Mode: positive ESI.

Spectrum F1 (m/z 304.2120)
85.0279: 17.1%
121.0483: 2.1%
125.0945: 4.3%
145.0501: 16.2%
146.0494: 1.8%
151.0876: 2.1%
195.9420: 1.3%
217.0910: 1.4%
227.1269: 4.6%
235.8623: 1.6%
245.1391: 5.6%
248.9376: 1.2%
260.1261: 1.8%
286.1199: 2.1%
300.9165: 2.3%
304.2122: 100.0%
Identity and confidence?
Precursor loses C3H9N to 245.1391. Peaks explained: 245.1391 C12H21O5+, 227.1269 C12H19O4+, 145.0501 C6H9O4+, 125.0945 C8H13O+, 121.0483 C4H9O4+, 85.0279 C4H5O2+. Tentative composition C15H30NO5+. Class: Fatty Acyls. Retention 2.6 min.

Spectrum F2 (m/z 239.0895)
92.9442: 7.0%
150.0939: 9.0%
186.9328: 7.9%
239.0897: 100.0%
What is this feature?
Composition C12H15O5+; not identified further. A better scan would help confirm this. Retention 2.7 min.

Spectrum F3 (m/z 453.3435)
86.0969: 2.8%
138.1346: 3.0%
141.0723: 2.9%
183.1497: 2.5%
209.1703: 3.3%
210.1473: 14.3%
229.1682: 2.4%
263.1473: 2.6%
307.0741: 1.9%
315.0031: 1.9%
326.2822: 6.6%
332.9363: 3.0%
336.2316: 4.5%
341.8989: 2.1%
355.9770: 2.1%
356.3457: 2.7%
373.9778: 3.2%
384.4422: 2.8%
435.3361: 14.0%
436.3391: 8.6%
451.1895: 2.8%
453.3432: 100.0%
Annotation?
Composition C24H45N4O4+; not identified further. A better scan would help confirm this. Retention 2.7 min.

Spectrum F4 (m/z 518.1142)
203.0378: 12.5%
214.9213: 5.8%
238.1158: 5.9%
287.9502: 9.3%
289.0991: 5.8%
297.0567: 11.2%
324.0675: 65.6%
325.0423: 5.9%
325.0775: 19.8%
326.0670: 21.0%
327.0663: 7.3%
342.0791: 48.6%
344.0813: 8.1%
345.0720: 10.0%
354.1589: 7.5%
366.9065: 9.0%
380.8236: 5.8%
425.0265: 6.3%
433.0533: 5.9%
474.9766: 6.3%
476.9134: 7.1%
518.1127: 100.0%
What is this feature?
Precursor loses C6H8O6 to 342.0791. Likely formula C24H21ClFN3O7 ([M+H]+, ion C24H22ClFN3O7+). Class: Benzodiazepines. Retention 2.8 min.
Chance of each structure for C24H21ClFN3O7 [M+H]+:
- 1-hydroxymidazolam beta-glucuronide, O=C(O)C1OC(OCc2ncc3n2-c2ccc(Cl)cc2C(c2ccccc2F)=NC3)C(O)C(O)C1O 0.38
- 4-hydroxymidazolam beta-glucuronide, Cc1ncc2n1-c1ccc(Cl)cc1C(c1ccccc1F)=NC2OC1OC(C(=O)O)C(O)C(O)C1O 0.16
- O=C(O)C1OC(OCc2cnc3n2-c2ccc(Cl)cc2C(c2ccccc2F)=NC3)C(O)C(O)C1O 0.09
- none of these 0.37

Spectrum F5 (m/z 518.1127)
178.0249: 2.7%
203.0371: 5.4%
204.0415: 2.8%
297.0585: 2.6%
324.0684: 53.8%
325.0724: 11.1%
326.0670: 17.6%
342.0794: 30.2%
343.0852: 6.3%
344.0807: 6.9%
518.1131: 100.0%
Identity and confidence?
Precursor loses C6H8O6 to 342.0794. Tentatively 1-hydroxymidazolam beta-glucuronide, O=C(O)C1OC(OCc2ncc3n2-c2ccc(Cl)cc2C(c2ccccc2F)=NC3)C(O)C(O)C1O or a related isomer (C24H21ClFN3O7, [M+H]+). Class: Benzodiazepines. Retention 2.8 min.
Chance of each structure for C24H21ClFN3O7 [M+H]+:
- 1-hydroxymidazolam beta-glucuronide, O=C(O)C1OC(OCc2ncc3n2-c2ccc(Cl)cc2C(c2ccccc2F)=NC3)C(O)C(O)C1O 0.65
- 4-hydroxymidazolam beta-glucuronide, Cc1ncc2n1-c1ccc(Cl)cc1C(c1ccccc1F)=NC2OC1OC(C(=O)O)C(O)C(O)C1O 0.05
- none of these 0.30

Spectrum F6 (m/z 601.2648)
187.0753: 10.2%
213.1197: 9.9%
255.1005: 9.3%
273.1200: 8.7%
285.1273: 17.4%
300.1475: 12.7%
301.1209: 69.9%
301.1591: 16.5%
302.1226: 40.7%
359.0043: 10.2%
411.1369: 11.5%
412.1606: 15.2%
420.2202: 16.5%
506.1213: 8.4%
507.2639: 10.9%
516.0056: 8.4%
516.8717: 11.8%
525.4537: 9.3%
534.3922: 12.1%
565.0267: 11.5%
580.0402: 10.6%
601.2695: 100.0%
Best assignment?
Tentative composition C33H37N4O7+. A better scan would help confirm this. Retention 2.9 min.

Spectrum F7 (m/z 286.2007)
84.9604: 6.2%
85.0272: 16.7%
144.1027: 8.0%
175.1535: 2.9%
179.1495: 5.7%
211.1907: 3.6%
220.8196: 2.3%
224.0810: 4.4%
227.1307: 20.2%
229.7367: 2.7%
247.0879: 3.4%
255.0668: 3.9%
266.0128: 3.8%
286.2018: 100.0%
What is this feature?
Fragments: 144.1027 C7H14NO2+, 85.0272 C4H5O2+. Composition C15H28NO4+; not identified further. Retention 2.9 min.

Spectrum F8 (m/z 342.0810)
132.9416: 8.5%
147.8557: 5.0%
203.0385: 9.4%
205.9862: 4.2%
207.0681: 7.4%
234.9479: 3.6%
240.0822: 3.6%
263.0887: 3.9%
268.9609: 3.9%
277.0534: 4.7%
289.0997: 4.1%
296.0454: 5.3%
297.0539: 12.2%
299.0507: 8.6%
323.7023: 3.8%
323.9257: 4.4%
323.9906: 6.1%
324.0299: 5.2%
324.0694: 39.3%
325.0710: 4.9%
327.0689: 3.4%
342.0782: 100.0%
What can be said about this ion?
Precursor loses H2O to 324.0694. Main product ions: 324.0694 C18H12ClFN3+, 203.0385 C8H9ClFN2O+. Likely alpha-Hydroxymidazolam, OCc1ncc2n1-c1ccc(Cl)cc1C(c1ccccc1F)=NC2 (C18H13ClFN3O, [M+H]+). Class: Benzodiazepines. Retention 3.0 min.
Chance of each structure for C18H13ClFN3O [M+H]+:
- alpha-Hydroxymidazolam, OCc1ncc2n1-c1ccc(Cl)cc1C(c1ccccc1F)=NC2 0.81
- 4-hydroxymidazolam, Cc1ncc2n1-c1ccc(Cl)cc1C(c1ccccc1F)=NC2O 0.04
- none of these 0.15

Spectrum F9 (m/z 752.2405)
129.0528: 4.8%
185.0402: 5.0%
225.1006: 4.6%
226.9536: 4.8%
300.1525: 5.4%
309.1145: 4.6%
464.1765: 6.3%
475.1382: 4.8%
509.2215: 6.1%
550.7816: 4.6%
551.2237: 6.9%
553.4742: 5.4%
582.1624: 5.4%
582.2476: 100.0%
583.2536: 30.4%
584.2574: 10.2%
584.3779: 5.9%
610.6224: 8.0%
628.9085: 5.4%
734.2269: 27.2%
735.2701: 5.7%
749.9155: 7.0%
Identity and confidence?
Precursor loses H2O to 734.2269. Tentative formulas, best first: C34H42NO18+ (69% of fragment height); C41H38NO13+ (69% of fragment height). Under C34H42NO18+: fragment formulas: 734.2269 C34H40NO17+, 582.1624 C22H32NO17+, 551.2237 C31H35O9+, 475.1382 C20H27O13+, 464.1765 C19H30NO12+, 129.0528 C6H9O3+. Retention 3.0 min.

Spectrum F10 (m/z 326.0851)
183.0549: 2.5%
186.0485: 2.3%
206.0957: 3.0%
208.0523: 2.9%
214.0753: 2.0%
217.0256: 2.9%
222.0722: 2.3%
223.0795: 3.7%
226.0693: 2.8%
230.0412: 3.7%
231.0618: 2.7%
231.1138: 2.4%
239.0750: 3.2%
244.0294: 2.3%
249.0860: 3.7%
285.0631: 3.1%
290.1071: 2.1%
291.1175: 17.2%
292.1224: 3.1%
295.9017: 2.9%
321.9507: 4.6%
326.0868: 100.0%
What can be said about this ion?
Precursor loses HCl to 290.1071. Main product ions: 290.1071 C18H13FN3+, 244.0294 C14H8ClFN+, 231.0618 C17H8F+, 222.0722 C15H9FN+, 214.0753 C12H9FN3+, 206.0957 C15H12N+. Likely Midazolam, Cc1ncc2n1-c1ccc(Cl)cc1C(c1ccccc1F)=NC2 (C18H13ClFN3, [M+H]+). Class: Benzodiazepines. Retention 3.0 min.
Chance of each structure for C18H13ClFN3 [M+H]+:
- Midazolam, Cc1ncc2n1-c1ccc(Cl)cc1C(c1ccccc1F)=NC2 0.87
- none of these 0.13

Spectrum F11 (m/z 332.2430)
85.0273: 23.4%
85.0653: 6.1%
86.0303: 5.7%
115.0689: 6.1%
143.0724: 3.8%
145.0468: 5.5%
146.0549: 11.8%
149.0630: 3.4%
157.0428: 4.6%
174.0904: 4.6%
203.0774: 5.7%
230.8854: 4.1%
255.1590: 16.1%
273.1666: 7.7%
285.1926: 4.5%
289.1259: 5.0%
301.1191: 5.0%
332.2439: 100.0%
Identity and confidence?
Precursor loses C3H9N to 273.1666. Tentative composition C17H34NO5+. Another ion of the same compound would help confirm this. Retention 3.1 min.

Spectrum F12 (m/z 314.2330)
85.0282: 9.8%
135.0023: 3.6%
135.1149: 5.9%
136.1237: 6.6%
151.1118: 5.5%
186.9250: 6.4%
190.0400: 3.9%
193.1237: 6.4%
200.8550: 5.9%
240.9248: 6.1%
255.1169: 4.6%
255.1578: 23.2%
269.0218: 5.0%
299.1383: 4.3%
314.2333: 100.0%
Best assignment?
Precursor loses C3H9N to 255.1578. Main product ions: 255.1578 C14H23O4+, 151.1118 C10H15O+, 135.1149 C10H15+, 85.0282 C4H5O2+. Tentative composition C17H32NO4+. Class: Fatty Acyls. Retention 3.3 min.

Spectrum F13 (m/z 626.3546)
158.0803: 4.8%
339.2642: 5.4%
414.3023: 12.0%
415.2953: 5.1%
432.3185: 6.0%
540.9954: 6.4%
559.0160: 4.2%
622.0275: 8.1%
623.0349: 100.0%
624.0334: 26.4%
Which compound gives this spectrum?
Composition C32H52NO11+; not identified further. A better scan would help confirm this. Some main peaks are unassigned, so the spectrum may be mixed. Retention 3.5 min.

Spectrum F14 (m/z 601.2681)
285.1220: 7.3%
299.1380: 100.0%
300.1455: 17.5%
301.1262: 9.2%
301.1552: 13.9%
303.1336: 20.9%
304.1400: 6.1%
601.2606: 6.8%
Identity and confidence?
Fragments: 299.1380 C17H19N2O3+, 285.1220 C16H17N2O3+. Likely formula C33H36N4O7 ([M+H]+, ion C33H37N4O7+). Class: Tetrapyrroles and derivatives. Retention 3.6 min.

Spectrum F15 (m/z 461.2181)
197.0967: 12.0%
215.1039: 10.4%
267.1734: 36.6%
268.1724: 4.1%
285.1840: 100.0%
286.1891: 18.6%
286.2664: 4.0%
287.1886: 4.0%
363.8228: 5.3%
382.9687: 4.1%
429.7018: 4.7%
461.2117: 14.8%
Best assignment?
Precursor loses C6H8O6 to 285.1840. Peaks explained: 285.1840 C19H25O2+, 267.1734 C19H23O+, 215.1039 C14H15O2+, 197.0967 C14H13O+. Likely formula C25H32O8 ([M+H]+, ion C25H33O8+). Retention 3.6 min.

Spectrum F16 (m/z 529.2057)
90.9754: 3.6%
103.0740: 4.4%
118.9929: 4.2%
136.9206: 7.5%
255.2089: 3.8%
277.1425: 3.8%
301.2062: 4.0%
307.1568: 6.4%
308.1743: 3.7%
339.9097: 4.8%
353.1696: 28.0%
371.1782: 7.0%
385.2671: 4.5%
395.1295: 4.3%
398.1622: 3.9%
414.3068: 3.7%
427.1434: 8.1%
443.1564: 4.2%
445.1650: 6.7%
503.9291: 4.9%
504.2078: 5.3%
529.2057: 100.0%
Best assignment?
Precursor loses C6H8O6 to 353.1696. Tentative composition C26H34NaO10+. A better scan would help confirm this. Retention 3.6 min.

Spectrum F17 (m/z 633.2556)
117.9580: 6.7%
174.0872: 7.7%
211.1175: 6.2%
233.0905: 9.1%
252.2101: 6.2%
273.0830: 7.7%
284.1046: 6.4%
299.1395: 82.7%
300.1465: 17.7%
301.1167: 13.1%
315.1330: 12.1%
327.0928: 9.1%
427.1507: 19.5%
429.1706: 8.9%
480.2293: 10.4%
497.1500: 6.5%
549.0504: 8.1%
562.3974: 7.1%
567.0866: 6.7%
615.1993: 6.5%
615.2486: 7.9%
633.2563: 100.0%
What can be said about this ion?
Tentative composition C33H37N4O9+. This spectrum alone may not be enough to confirm it. Retention 3.7 min.

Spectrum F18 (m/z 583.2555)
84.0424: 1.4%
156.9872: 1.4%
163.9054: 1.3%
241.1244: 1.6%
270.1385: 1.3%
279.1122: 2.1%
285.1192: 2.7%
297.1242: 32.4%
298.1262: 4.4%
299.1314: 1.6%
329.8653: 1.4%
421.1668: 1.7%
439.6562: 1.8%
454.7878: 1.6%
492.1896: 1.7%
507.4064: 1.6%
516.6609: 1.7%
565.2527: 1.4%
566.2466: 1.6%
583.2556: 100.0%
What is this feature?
Main product ions: 492.1896 C30H26N3O4+, 279.1122 C17H15N2O2+, 156.9872 C4HN2O5+. Tentative composition C33H35N4O6+. Retention 3.7 min.
Chance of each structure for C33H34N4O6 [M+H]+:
- C=CC1=C(C)C(=O)NC1=Cc1[nH]c(Cc2[nH]c3c(c2CCC(=O)O)C(C)C2=C(C=C)C(=O)NC2=C3)c(CCC(=O)O)c1C 0.14
- COc1cn2c(c(Cc3c4n(cc(OC)c3=O)-c3c(ccnc3CC(C)C)C4O)c1=O)C(=O)c1ccnc(CC(C)C)c1-2 (in silico) 0.03
- none of these 0.83

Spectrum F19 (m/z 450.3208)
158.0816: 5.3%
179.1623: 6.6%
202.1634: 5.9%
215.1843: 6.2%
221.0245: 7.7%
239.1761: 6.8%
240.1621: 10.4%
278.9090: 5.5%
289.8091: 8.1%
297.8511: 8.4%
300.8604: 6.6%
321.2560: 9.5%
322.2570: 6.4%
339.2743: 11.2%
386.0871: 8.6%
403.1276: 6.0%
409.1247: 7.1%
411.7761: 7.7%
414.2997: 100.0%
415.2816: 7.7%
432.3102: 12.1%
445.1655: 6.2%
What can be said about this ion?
Precursor loses H2O to 432.3102, 2 H2O to 414.2997. Fragments: 432.3102 C26H42NO4+, 415.2816 C26H39O4+, 414.2997 C26H40NO3+, 322.2570 C16H36NO5+, 321.2560 C24H33+, 239.1761 C18H23+. [M+H]+ of C26H43NO5; probably glycodeoxycholic acid, CC(CCC(=O)NCC(=O)O)C1CCC2C3CCC4CC(O)CCC4(C)C3CC(O)C12C or a near isomer. Class: Steroids and steroid derivatives. Retention 3.8 min.
Chance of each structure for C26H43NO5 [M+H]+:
- glycodeoxycholic acid, CC(CCC(=O)NCC(=O)O)C1CCC2C3CCC4CC(O)CCC4(C)C3CC(O)C12C 0.34
- none of these 0.66

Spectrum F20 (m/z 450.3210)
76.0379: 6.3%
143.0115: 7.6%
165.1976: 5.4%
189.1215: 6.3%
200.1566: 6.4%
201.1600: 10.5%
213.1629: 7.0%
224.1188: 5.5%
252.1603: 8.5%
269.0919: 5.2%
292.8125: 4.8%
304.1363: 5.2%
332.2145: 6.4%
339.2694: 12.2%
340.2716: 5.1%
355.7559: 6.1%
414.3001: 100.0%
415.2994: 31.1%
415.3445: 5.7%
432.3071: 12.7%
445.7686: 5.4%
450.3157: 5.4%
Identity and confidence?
Precursor loses H2O to 432.3071, 2 H2O to 414.3001. Peaks explained: 432.3071 C26H42NO4+, 414.3001 C26H40NO3+. Likely formula C26H43NO5 ([M+H]+, ion C26H44NO5+). Class: Steroids and steroid derivatives. Retention 3.8 min.
Chance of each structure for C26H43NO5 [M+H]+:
- glycodeoxycholic acid, CC(CCC(=O)NCC(=O)O)C1CCC2C3CCC4CC(O)CCC4(C)C3CC(O)C12C 0.30
- Glycohyodeoxycholic acid, CC(CCC(=O)NCC(=O)O)C1CCC2C3CC(O)C4CC(O)CCC4(C)C3CCC12C 0.11
- none of these 0.59

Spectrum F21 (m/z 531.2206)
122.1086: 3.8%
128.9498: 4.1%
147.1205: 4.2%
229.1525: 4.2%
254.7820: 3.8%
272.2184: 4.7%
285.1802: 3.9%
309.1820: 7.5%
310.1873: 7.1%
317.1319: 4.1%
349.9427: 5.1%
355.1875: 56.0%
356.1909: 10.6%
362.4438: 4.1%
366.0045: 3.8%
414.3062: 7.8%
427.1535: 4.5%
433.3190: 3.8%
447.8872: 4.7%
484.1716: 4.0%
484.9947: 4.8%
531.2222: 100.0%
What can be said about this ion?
Precursor loses C6H8O6 to 355.1875. Tentative composition C26H36NaO10+. Retention 3.8 min.

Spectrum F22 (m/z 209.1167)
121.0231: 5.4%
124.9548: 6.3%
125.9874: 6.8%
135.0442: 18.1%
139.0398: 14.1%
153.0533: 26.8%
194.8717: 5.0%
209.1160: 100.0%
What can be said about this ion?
Precursor loses C4H8 to 153.0533. Fragment formulas: 153.0533 C8H9O3+, 139.0398 C7H7O3+, 135.0442 C8H7O2+. Likely formula C12H16O3 ([M+H]+, ion C12H17O3+). Retention 3.8 min.

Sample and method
Source: Homo sapiens
Instrument: maXis
Title: DrugMetabolism
Repository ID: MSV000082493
